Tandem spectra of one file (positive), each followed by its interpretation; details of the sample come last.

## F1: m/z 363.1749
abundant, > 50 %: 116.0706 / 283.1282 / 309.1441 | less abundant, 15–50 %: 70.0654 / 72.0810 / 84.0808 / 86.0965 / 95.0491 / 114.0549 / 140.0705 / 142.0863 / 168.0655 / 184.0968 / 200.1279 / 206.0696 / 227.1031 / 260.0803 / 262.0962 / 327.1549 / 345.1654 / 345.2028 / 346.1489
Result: Formula candidates: C15H27N2O8+ (81% of fragment height). The first would be C15H26N2O8 as [M+H]+. If C15H27N2O8+: main product ions: 346.1489 C15H24NO8+, 345.1654 C15H25N2O7+, 327.1549 C15H23N2O6+, 309.1441 C15H21N2O5+, 283.1282 C13H19N2O5+, 227.1031 C10H15N2O4+, 200.1279 C10H18NO3+, 184.0968 C9H14NO3+, 168.0655 C8H10NO3+, 142.0863 C7H12NO2+, 140.0705 C7H10NO2+, 116.0706 C5H10NO2+, 114.0549 C5H8NO2+, 95.0491 C6H7O+, 86.0965 C5H12N+, 84.0808 C5H10N+, 72.0810 C4H10N+, 70.0654 C4H8N+. Mass differences fit NH3 to 346.1489, H2O to 345.1654, 2 H2O to 327.1549, 3 H2O to 309.1441. Elutes at 0.4 min.

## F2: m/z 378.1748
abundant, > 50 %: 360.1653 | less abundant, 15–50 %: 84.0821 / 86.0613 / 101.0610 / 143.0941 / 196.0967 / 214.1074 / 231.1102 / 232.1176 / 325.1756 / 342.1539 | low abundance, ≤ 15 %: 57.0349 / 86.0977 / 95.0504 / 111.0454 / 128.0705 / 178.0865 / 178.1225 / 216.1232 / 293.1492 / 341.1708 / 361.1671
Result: Ion C16H28NO9+, likely [M+H]+ of C16H27NO9; structure open. Elutes at 0.5 min.
Peak assignments: m/z 128.0705 C6H10NO2+; m/z 178.0865 C10H12NO2+; m/z 178.1225 C11H16NO+; m/z 196.0967 C10H14NO3+; m/z 214.1074 C10H16NO4+; m/z 216.1232 C10H18NO4+; m/z 232.1176 C10H18NO5+; m/z 342.1539 C16H24NO7+ (loss of 2 H2O); m/z 360.1653 C16H26NO8+ (loss of H2O)

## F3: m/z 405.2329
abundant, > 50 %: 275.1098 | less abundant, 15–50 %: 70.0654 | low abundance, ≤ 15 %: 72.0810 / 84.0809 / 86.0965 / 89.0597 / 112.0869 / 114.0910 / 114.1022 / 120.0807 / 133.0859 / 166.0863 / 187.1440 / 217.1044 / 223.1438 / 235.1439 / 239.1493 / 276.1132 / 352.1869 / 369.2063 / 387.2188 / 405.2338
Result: Best ion formula, uncertain: C17H33N4O7+. This scan alone may not settle the call. Elutes at 0.5 min.

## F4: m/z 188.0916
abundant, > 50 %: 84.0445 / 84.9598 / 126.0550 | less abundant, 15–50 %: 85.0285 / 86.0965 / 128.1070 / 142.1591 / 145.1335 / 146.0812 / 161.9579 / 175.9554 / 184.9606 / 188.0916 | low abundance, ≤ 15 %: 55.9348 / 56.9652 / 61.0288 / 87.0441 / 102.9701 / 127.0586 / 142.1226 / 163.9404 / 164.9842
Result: Best ion formula, uncertain: C8H14NO4+. Elutes at 0.2 min.

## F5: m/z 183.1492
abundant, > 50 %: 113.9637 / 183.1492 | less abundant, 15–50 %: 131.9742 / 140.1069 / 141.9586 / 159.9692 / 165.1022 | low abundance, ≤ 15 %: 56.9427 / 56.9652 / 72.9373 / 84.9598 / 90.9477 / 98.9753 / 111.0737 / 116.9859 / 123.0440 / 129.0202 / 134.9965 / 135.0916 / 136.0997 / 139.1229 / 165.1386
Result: Best ion formula, uncertain: C10H19N2O+. This scan alone may not settle the call. Some main peaks are unassigned, so the spectrum may be mixed. Elutes at 0.6 min.

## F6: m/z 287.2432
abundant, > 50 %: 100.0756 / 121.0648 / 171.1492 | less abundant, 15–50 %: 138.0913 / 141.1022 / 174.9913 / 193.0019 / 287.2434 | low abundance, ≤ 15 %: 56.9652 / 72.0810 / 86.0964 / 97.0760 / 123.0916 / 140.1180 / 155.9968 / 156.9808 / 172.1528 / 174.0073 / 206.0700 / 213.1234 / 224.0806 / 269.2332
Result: [M+H]+ of C14H30N4O2; best candidate, uncertain: N1,N12-Diacetylspermine, CC(=O)NCCCNCCCCNCCCNC(C)=O. Elutes at 0.4 min.
Chance of each structure for C14H30N4O2 [M+H]+: N1,N12-Diacetylspermine, CC(=O)NCCCNCCCCNCCCNC(C)=O, p=0.60; something else, p=0.40
Peak assignments: m/z 72.0810 C4H10N+; m/z 86.0964 C5H12N+; m/z 97.0760 C5H9N2+; m/z 100.0756 C5H10NO+; m/z 121.0648 C8H9O+; m/z 123.0916 C7H11N2+; m/z 138.0913 C8H12NO+; m/z 140.1180 C7H14N3+; m/z 141.1022 C7H13N2O+; m/z 171.1492 C9H19N2O+; m/z 269.2332 C14H29N4O+ (loss of H2O); m/z 287.2434 C14H31N4O2+ (precursor)

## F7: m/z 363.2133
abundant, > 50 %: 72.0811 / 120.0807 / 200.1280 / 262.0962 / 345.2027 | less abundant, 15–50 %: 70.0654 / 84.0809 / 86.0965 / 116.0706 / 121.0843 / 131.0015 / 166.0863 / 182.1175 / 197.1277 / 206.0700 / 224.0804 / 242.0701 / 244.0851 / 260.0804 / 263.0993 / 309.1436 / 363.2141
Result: Ion C16H31N2O7+, likely [M+H]+ of C16H30N2O7; structure open. This scan alone may not settle the call. Elutes at 0.5 min.
Peak assignments: m/z 70.0654 C4H8N+; m/z 72.0811 C4H10N+; m/z 84.0809 C5H10N+; m/z 86.0965 C5H12N+; m/z 116.0706 C5H10NO2+; m/z 120.0807 C8H10N+; m/z 166.0863 C9H12NO2+; m/z 182.1175 C10H16NO2+; m/z 197.1277 C10H17N2O2+; m/z 200.1280 C10H18NO3+; m/z 345.2027 C16H29N2O6+ (loss of H2O); m/z 363.2141 C16H31N2O7+ (precursor)

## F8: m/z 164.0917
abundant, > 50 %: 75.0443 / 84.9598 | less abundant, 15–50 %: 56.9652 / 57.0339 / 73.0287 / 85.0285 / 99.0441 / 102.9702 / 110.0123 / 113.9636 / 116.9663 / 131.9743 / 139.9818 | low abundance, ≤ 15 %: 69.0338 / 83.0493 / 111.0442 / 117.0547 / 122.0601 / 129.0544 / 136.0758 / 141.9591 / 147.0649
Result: Best ion formula, uncertain: C6H14NO4+. Some main peaks are unassigned, so the spectrum may be mixed. Elutes at 0.2 min.

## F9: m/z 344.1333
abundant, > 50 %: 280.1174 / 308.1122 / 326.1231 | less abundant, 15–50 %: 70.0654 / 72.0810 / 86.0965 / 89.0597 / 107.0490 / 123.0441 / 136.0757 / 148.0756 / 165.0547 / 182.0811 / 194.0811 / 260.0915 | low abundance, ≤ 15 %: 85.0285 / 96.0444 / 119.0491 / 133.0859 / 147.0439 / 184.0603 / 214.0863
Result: Likely N-Fructosyl tyrosine, O=C(O)C(Cc1ccc(O)cc1)NCC1(O)OC(CO)C(O)C1O or a close isomer (C15H21NO8, [M+H]+). Class: Carboxylic acids and derivatives. Elutes at 0.4 min.
Chance of each structure for C15H21NO8 [M+H]+: N-(1-deoxy-fructopyranos-1-yl)-tyrosine betaine, O=C(O)C(Cc1ccc(O)cc1)NCC1(O)OCC(O)C(O)C1O, p=0.18; N-Fructosyl tyrosine, O=C(O)C(Cc1ccc(O)cc1)NCC1(O)OC(CO)C(O)C1O, p=0.17; O=C(O)C(Cc1ccc(O)cc1)NCC(=O)C(O)C(O)C(O)CO, p=0.03; something else, p=0.62
Peak assignments: m/z 70.0654 C4H8N+; m/z 72.0810 C4H10N+; m/z 85.0285 C4H5O2+; m/z 86.0965 C5H12N+; m/z 89.0597 C4H9O2+; m/z 96.0444 C5H6NO+; m/z 107.0490 C7H7O+; m/z 119.0491 C8H7O+; m/z 123.0441 C7H7O2+; m/z 136.0757 C8H10NO+; m/z 147.0439 C9H7O2+; m/z 148.0756 C9H10NO+; m/z 165.0547 C9H9O3+; m/z 182.0811 C9H12NO3+; m/z 184.0603 C8H10NO4+; m/z 194.0811 C10H12NO3+; m/z 214.0863 C13H12NO2+; m/z 260.0915 C14H14NO4+ (loss of CH8O4); m/z 280.1174 C14H18NO5+ (loss of CH2O2 + H2O); m/z 308.1122 C15H18NO6+ (loss of 2 H2O); m/z 326.1231 C15H20NO7+ (loss of H2O)

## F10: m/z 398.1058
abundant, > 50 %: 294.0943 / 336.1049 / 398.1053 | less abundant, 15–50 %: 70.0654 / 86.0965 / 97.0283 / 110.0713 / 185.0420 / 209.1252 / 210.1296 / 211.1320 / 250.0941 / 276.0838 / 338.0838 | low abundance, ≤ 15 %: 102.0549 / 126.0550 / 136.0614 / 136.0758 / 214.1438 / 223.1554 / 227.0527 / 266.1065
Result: Ion C15H21NNaO10+, likely [M+Na]+ of C15H21NO10; structure open. Elutes at 0.6 min.
Peak assignments: m/z 70.0654 C4H8N+; m/z 86.0965 C5H12N+; m/z 97.0283 C5H5O2+; m/z 102.0549 C4H8NO2+; m/z 126.0550 C6H8NO2+; m/z 136.0614 C4H10NO4+; m/z 136.0758 C8H10NO+; m/z 185.0420 C6H10NaO5+; m/z 211.1320 C12H19O3+; m/z 214.1438 C11H20NO3+; m/z 227.0527 C8H12NaO6+; m/z 276.0838 C12H15NNaO5+; m/z 294.0943 C12H17NNaO6+; m/z 336.1049 C14H19NNaO7+ (loss of CH2O3); m/z 338.0838 C13H17NNaO8+ (loss of C2H4O2); m/z 398.1053 C15H21NNaO10+ (precursor)

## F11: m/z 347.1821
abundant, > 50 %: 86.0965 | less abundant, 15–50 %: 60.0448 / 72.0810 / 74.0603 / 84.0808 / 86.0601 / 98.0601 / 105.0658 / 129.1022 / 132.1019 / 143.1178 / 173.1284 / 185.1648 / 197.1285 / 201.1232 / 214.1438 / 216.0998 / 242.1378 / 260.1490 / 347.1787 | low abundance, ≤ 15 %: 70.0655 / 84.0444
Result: Best ion formula, uncertain: C15H27N2O7+. This scan alone may not settle the call. Elutes at 0.6 min.
Peak assignments: m/z 60.0448 C2H6NO+; m/z 70.0655 C4H8N+; m/z 72.0810 C4H10N+; m/z 74.0603 C3H8NO+; m/z 84.0444 C4H6NO+; m/z 84.0808 C5H10N+; m/z 86.0601 C4H8NO+; m/z 86.0965 C5H12N+; m/z 98.0601 C5H8NO+; m/z 105.0658 C3H9N2O2+; m/z 129.1022 C6H13N2O+; m/z 132.1019 C6H14NO2+; m/z 143.1178 C7H15N2O+; m/z 173.1284 C8H17N2O2+; m/z 185.1648 C10H21N2O+; m/z 197.1285 C10H17N2O2+; m/z 201.1232 C9H17N2O3+; m/z 214.1438 C11H20NO3+; m/z 242.1378 C12H20NO4+; m/z 260.1490 C12H22NO5+ (loss of C3H5NO2); m/z 347.1787 C15H27N2O7+ (precursor)

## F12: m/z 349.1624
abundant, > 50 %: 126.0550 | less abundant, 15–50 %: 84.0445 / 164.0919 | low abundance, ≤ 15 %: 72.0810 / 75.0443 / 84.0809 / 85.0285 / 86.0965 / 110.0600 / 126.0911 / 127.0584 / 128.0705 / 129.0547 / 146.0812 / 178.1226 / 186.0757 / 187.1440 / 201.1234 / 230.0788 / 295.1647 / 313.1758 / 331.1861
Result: Fragments with one fitting formula: 164.0919 C6H14NO4+, 146.0812 C6H12NO3+, 126.0550 C6H8NO2+, 86.0965 C5H12N+, 84.0445 C4H6NO+, 75.0443 C3H7O2+. Often a marker: 84.0445 (glutamate or glutamine fragment); isomers are possible. Elutes at 0.5 min.

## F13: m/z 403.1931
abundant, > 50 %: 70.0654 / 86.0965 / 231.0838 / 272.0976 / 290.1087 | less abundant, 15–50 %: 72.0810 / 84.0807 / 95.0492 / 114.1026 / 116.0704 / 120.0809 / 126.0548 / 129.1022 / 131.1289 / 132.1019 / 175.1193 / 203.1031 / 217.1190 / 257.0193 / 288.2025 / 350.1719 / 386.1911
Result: Fragments with one fitting formula: 132.1019 C6H14NO2+, 131.1289 C5H15N4+, 129.1022 C6H13N2O+, 126.0548 C6H8NO2+, 120.0809 C8H10N+, 116.0704 C5H10NO2+, 114.1026 C5H12N3+, 95.0492 C6H7O+, 86.0965 C5H12N+, 84.0807 C5H10N+, 72.0810 C4H10N+, 70.0654 C4H8N+. Often a marker: 120.0809 (phenylalanine immonium), 86.0965 (leucine or isoleucine immonium), 84.0807 (lysine or pipecolate immonium); isomers are possible. Elutes at 0.4 min.

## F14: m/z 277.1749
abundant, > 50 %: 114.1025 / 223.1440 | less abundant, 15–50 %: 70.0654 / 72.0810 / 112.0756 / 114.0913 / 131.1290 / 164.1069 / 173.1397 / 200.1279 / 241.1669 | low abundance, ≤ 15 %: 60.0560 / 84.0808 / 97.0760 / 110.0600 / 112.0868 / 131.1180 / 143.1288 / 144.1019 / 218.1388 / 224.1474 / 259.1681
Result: Best ion formula, uncertain: C12H25N2O5+. Elutes at 0.3 min.
Peak assignments: m/z 70.0654 C4H8N+; m/z 72.0810 C4H10N+; m/z 84.0808 C5H10N+; m/z 97.0760 C5H9N2+; m/z 110.0600 C6H8NO+; m/z 112.0756 C6H10NO+; m/z 114.0913 C6H12NO+; m/z 131.1180 C6H15N2O+; m/z 144.1019 C7H14NO2+; m/z 164.1069 C10H14NO+; m/z 200.1279 C10H18NO3+ (loss of C2H7NO2); m/z 218.1388 C10H20NO4+ (loss of C2H5NO); m/z 223.1440 C12H19N2O2+ (loss of 3 H2O)

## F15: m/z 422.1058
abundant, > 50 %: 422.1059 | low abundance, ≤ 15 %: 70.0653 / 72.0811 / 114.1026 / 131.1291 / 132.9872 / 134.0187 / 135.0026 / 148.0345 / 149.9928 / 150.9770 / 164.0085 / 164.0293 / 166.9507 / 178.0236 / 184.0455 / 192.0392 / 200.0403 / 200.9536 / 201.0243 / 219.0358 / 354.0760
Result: Fragments with one fitting formula: 131.1291 C5H15N4+, 114.1026 C5H12N3+, 72.0811 C4H10N+, 70.0653 C4H8N+. Elutes at 0.3 min.

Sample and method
Sample origin: Homo sapiens
Instrument: Q Exactive
Study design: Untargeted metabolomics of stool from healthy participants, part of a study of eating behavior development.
Extract: ethanol-water (9:1)
Method: C18 RP-UHPLC, Q Exactive, positive mode
Material: stool
Clinical group: healthy
Title: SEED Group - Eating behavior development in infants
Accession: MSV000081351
